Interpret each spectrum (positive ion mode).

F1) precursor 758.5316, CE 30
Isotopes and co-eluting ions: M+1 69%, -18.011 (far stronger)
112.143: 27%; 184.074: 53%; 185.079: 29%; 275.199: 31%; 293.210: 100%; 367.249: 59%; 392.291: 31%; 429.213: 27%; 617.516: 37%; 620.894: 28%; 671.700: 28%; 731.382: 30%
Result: Ion formula C41H77NO9P+; adduct and structure open. This scan alone may not settle the call. Elutes at 7.4 min.

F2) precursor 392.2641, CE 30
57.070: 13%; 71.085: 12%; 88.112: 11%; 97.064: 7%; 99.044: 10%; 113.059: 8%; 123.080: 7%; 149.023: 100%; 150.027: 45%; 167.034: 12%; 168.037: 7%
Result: Tentative composition C19H38NO7+. This ion alone may not settle the call. The spectrum may be mixed. Elutes at 7.4 min.
Fragment ions: 57.070 = C4H9+ | 71.085 = C5H11+ | 88.112 = C5H14N+ | 97.064 = C6H9O+ | 99.044 = C5H7O2+ | 113.059 = C6H9O2+ | 123.080 = C8H11O+ | 149.023 = C8H5O3+ | 167.034 = C8H7O4+

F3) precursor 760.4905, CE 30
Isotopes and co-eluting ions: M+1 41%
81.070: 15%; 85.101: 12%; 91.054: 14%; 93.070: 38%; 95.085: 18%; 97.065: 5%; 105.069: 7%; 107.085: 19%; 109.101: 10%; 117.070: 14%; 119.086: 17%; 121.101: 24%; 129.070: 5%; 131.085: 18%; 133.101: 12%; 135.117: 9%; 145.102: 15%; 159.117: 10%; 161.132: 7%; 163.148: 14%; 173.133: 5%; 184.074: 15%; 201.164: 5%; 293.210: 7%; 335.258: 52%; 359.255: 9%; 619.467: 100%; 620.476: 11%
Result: Ion formula C43H71NO8P+; adduct and structure open. Elutes at 7.4 min.
Fragment ions: 81.070 = C6H9+ | 85.101 = C6H13+ | 91.054 = C7H7+ | 93.070 = C7H9+ | 95.085 = C7H11+ | 97.065 = C6H9O+ | 105.069 = C8H9+ | 107.085 = C8H11+ | 109.101 = C8H13+ | 117.070 = C9H9+ | 119.086 = C9H11+ | 121.101 = C9H13+ | 129.070 = C10H9+ | 131.085 = C10H11+ | 133.101 = C10H13+ | 135.117 = C10H15+ | 145.102 = C11H13+ | 159.117 = C12H15+ | 161.132 = C12H17+ | 163.148 = C12H19+ | 173.133 = C13H17+ | 184.074 = C5H15NO4P+ | 201.164 = C15H21+ | 293.210 = C18H29O3+ | 335.258 = C21H35O3+

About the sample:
Source: Caenorhabditis elegans
Mass spectrometer: Thermo Orbitrap ID-X Tribrid
Medium: NGM plates with OP50, 51 mM NaCl
Method: positive mode lipidomics, C18
Genotype: wild type
Time: day 1 adult
Material: whole worms (day 1 adults)
Sample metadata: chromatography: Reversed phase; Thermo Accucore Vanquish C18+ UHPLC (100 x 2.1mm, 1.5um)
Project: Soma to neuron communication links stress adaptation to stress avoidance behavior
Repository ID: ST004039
